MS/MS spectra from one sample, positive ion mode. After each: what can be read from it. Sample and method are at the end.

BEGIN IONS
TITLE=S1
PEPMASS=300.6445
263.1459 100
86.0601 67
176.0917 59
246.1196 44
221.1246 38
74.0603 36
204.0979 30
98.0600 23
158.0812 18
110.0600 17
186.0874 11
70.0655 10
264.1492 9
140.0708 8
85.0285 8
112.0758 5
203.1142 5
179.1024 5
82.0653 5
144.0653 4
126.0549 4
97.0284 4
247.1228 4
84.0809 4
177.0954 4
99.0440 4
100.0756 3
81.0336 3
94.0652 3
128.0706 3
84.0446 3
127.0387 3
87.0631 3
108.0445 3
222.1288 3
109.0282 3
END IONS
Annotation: By mass alone: 98.0600 C5H8NO+, 86.0601 C4H8NO+, 85.0285 C4H5O2+, 74.0603 C3H8NO+, 70.0655 C4H8N+. No confident formula. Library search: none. RT = 49 s

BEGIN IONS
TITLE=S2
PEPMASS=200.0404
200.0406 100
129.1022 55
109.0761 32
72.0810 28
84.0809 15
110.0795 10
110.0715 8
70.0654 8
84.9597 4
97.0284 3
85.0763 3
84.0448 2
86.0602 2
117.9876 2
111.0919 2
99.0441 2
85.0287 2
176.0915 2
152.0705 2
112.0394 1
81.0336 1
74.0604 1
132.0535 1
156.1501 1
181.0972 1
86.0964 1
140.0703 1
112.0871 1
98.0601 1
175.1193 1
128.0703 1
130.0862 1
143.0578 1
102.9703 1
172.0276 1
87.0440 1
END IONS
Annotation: No confident formula. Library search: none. RT = 55 s

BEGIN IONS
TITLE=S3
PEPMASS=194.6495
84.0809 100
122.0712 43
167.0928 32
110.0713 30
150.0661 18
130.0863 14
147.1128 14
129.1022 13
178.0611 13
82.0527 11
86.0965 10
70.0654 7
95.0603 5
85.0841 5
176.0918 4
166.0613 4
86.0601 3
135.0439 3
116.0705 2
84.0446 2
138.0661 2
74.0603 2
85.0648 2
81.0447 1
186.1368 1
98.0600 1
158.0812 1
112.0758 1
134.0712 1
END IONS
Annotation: No confident formula. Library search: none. RT = 57 s

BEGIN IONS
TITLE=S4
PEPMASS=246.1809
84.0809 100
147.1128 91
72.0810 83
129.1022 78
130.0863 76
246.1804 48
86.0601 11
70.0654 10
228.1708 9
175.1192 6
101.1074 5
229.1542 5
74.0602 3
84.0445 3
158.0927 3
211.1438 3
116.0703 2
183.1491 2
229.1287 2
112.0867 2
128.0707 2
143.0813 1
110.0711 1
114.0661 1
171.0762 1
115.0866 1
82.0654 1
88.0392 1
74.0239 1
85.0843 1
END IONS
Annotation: [M+H]+ of C11H23N3O3; a weak lead is Valyllysine, CC(C)C(N)C(=O)NC(CCCCN)C(=O)O or something close to it. RT = 59 s.
Peaks: 246.1804 C11H24N3O3+ precursor | 229.1542 C11H21N2O3+ | 228.1708 C11H22N3O2+ | 147.1128 C6H15N2O2+ | 130.0863 C6H12NO2+ | 129.1022 C6H13N2O+ | 101.1074 C5H13N2+ | 86.0601 C4H8NO+ | 84.0809 C5H10N+ | 72.0810 C4H10N+ | 70.0654 C4H8N+
Chance of each structure for C11H23N3O3 [M+H]+: 62% Valyllysine, CC(C)C(N)C(=O)NC(CCCCN)C(=O)O | 38% none of these

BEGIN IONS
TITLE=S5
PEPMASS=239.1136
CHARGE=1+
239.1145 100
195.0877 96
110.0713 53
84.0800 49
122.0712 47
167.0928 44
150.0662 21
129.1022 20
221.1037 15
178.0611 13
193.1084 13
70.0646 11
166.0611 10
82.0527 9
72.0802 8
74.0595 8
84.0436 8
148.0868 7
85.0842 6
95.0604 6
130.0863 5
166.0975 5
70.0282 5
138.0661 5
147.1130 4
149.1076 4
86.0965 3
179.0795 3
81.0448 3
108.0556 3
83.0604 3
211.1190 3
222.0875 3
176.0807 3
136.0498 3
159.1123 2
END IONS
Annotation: C10H15N4O3+; most likely C10H14N4O3 as [M+H]+. No structure assigned. RT = 59 s.
Peaks: 239.1145 C10H15N4O3+ precursor | 221.1037 C10H13N4O2+ | 195.0877 C8H11N4O2+ | 193.1084 C9H13N4O+ | 178.0611 C8H8N3O2+ | 167.0928 C7H11N4O+ | 166.0975 C8H12N3O+ | 166.0611 C7H8N3O2+ | 150.0662 C7H8N3O+ | 148.0868 C8H10N3+ | 138.0661 C6H8N3O+ | 130.0863 C6H12NO2+ | 129.1022 C6H13N2O+ | 122.0712 C6H8N3+ | 110.0713 C5H8N3+ | 95.0604 C5H7N2+ | 84.0800 C5H10N+ | 84.0436 C4H6NO+ | 74.0595 C3H8NO+ | 72.0802 C4H10N+ | 70.0646 C4H8N+ | 70.0282 C3H4NO+
Chance of each structure: 13% CC(O)C1NC(=O)C(Cc2cnc[nH]2)NC1=O as [M+H]+ (in silico) | 10% Thr-His, CC(O)C(N)C(=O)NC(Cc1cnc[nH]1)C(=O)O as [M+H-H2O]+ | 77% none of these

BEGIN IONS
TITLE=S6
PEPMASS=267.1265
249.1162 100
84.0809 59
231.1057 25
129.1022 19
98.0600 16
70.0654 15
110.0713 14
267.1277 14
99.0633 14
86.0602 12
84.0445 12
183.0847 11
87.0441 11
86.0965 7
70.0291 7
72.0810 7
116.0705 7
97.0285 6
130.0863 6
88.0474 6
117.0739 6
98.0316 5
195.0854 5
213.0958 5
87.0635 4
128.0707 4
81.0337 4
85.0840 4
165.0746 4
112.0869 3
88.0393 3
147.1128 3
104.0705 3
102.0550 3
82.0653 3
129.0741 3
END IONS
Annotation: Ion formula C10H20NO7+; adduct and structure open. What was isolated is the M+1 isotope of that ion. RT = 60 s

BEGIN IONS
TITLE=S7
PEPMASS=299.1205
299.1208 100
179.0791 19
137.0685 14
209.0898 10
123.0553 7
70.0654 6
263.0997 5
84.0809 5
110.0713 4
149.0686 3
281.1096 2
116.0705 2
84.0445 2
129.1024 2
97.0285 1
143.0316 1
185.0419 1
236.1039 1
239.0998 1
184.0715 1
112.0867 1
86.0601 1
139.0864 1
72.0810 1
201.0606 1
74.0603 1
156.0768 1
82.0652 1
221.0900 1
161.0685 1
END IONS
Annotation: Precursor loses H2O to 281.1096, 2 H2O to 263.0997, C6H10O5 to 137.0685. By mass alone: 129.1024 C6H13N2O+, 123.0553 C6H7N2O+, 116.0705 C5H10NO2+, 97.0285 C5H5O2+, 84.0809 C5H10N+, 84.0445 C4H6NO+, 70.0654 C4H8N+. Candidate ion formulas, none certain: C11H20N2NaO6+ (score 0.16, explains 84%). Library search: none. RT = 60 s

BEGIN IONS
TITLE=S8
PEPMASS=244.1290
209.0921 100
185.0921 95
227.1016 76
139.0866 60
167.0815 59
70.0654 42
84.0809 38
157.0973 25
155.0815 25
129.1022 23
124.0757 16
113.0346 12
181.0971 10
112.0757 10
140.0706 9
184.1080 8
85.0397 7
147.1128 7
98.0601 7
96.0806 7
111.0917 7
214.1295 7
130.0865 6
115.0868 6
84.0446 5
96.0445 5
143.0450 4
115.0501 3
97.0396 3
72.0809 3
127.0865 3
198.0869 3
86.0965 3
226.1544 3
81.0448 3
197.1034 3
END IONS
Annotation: Precursor loses NH3 to 227.1016, H2O + NH3 to 209.0921. By mass alone: 167.0815 C8H11N2O2+, 157.0973 C7H13N2O2+, 155.0815 C7H11N2O2+, 147.1128 C6H15N2O2+, 140.0706 C7H10NO2+, 139.0866 C7H11N2O+, 130.0865 C6H12NO2+, 129.1022 C6H13N2O+, 124.0757 C7H10NO+, 115.0868 C5H11N2O+, 113.0346 C4H5N2O2+, 112.0757 C6H10NO+, 111.0917 C6H11N2+, 98.0601 C5H8NO+, 96.0806 C6H10N+, 85.0397 C3H5N2O+, 84.0809 C5H10N+, 70.0654 C4H8N+. No confident formula. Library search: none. RT = 60 s

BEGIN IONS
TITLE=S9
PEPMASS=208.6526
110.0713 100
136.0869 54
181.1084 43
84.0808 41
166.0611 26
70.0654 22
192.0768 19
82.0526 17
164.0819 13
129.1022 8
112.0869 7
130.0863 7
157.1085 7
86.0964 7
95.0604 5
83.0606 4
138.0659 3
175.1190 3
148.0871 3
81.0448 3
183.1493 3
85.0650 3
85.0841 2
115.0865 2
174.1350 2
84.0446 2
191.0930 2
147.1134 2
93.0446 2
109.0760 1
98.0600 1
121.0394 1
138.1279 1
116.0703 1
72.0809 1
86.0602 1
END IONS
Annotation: No confident formula. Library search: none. RT = 60 s

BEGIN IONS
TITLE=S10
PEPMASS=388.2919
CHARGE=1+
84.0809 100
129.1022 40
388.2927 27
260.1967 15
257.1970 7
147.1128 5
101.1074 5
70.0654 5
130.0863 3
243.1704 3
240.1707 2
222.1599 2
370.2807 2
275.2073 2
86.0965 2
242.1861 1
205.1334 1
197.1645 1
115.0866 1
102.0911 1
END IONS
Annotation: C18H38N5O4+; most likely C18H37N5O4 as [M+H]+. No structure assigned. RT = 61 s.
Peaks: 388.2927 C18H38N5O4+ precursor | 260.1967 C12H26N3O3+ | 257.1970 C12H25N4O2+ | 147.1128 C6H15N2O2+ | 129.1022 C6H13N2O+ | 101.1074 C5H13N2+ | 84.0809 C5H10N+ | 70.0654 C4H8N+
Chance of each structure for C18H37N5O4 [M+H]+: 13% lysylleucyllysine, CC(C)CC(NC(=O)C(N)CCCCN)C(=O)NC(CCCCN)C(=O)O | 4% leucyllysyllysine, CC(C)CC(N)C(=O)NC(CCCCN)C(=O)NC(CCCCN)C(=O)O | 4% lysylisoleucyllysine, CCC(C)C(NC(=O)C(N)CCCCN)C(=O)NC(CCCCN)C(=O)O | 79% none of these

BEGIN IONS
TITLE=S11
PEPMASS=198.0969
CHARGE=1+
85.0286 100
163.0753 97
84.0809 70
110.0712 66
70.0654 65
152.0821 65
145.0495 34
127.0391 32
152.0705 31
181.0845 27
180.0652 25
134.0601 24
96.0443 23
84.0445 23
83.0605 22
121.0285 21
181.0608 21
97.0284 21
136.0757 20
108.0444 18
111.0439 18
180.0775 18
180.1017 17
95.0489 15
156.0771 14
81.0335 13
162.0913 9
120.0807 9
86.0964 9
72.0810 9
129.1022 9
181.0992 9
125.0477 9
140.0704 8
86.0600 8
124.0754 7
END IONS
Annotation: Best ion formula, uncertain: C6H16NO6+. RT = 71 s

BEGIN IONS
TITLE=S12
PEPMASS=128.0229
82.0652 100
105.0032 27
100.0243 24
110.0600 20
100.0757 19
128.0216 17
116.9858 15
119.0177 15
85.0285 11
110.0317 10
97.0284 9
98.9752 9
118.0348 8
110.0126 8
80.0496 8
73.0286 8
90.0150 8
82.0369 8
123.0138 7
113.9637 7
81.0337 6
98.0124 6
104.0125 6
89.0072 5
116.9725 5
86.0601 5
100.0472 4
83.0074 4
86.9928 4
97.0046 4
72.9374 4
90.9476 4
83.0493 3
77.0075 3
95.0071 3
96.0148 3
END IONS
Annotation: No confident formula. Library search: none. RT = 84 s

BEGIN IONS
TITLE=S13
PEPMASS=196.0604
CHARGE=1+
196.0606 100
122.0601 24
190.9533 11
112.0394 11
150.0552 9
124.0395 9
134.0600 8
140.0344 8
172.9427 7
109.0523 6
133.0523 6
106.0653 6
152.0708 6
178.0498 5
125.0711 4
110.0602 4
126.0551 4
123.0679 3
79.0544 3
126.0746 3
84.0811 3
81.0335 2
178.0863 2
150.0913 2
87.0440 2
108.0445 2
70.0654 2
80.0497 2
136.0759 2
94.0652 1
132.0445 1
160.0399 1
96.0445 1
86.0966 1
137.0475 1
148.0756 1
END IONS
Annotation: C9H10NO4+; most likely C9H9NO4 as [M+H]+. No structure assigned. RT = 101 s.
Peaks: 196.0606 C9H10NO4+ precursor | 178.0498 C9H8NO3+ | 160.0399 C9H6NO2+ | 152.0708 C8H10NO2+ | 150.0552 C8H8NO2+ | 140.0344 C6H6NO3+ | 134.0600 C8H8NO+ | 133.0523 C8H7NO+• | 132.0445 C8H6NO+ | 126.0551 C6H8NO2+ | 124.0395 C6H6NO2+ | 123.0679 C7H9NO+• | 122.0601 C7H8NO+ | 112.0394 C5H6NO2+ | 110.0602 C6H8NO+ | 109.0523 C6H7NO+• | 108.0445 C6H6NO+ | 106.0653 C7H8N+ | 96.0445 C5H6NO+ | 94.0652 C6H8N+ | 87.0440 C4H7O2+ | 81.0335 C5H5O+ | 80.0497 C5H6N+ | 79.0544 C6H7+

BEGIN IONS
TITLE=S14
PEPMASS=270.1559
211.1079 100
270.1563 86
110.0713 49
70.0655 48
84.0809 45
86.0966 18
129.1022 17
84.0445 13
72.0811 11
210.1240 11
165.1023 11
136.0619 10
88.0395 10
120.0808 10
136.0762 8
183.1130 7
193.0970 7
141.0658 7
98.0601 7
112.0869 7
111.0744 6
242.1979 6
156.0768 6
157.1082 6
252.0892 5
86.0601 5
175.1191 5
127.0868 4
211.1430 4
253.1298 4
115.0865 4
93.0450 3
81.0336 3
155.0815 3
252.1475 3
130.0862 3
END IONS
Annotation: C11H20N5O3+; most likely C11H19N5O3 as [M+H]+. No structure assigned. This scan alone may not settle the call. RT = 103 s.
Peaks: 270.1563 C11H20N5O3+ precursor | 211.1079 C10H15N2O3+ | 210.1240 C10H16N3O2+ | 193.0970 C10H13N2O2+ | 183.1130 C9H15N2O2+ | 175.1191 C6H15N4O2+ | 165.1023 C9H13N2O+ | 157.1082 C6H13N4O+ | 156.0768 C6H10N3O2+ | 141.0658 C6H9N2O2+ | 136.0762 C8H10NO+ | 136.0619 C5H6N5+ | 129.1022 C6H13N2O+ | 120.0808 C8H10N+ | 112.0869 C5H10N3+ | 110.0713 C5H8N3+ | 98.0601 C5H8NO+ | 88.0395 C3H6NO2+ | 86.0966 C5H12N+ | 86.0601 C4H8NO+ | 84.0809 C5H10N+ | 84.0445 C4H6NO+ | 72.0811 C4H10N+ | 70.0655 C4H8N+
Chance of each structure for C11H19N5O3 [M+H]+: 18% N=C(N)NCCCC1NC(=O)C2CC(O)CN2C1=O (in silico) | 82% none of these

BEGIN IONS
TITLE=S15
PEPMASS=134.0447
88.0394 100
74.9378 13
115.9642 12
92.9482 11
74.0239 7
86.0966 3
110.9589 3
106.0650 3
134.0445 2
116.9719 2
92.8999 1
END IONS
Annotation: Likely Aspartic acid, NC(CC(=O)O)C(=O)O or a close isomer (C4H7NO4, [M+H]+). Likely class: Carboxylic acids and derivatives. RT = 155 s.
Peaks: 134.0445 C4H8NO4+ precursor | 88.0394 C3H6NO2+ | 74.0239 C2H4NO2+
Chance of each structure for C4H7NO4 [M+H]+: 44% Aspartic acid, NC(CC(=O)O)C(=O)O | 56% none of these

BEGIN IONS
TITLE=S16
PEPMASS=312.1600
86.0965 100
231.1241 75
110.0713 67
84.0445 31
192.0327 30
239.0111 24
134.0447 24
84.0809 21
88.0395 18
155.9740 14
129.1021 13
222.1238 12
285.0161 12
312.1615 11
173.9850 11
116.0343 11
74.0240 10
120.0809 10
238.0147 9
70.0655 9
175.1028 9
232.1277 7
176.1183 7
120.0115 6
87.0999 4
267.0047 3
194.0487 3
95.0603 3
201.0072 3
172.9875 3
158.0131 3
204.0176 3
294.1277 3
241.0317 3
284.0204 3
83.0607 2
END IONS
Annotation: Best ion formula, uncertain: C19H22NO3+. This spectrum alone may not be enough to confirm it. RT = 183 s

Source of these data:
Source: Penicillium
Instrument: Q Exactive
Material: fungal Filtrate
Method: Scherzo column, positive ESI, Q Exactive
Extract: methanol-water (1:1)
Project: Tomato Endophyte Positive Mode
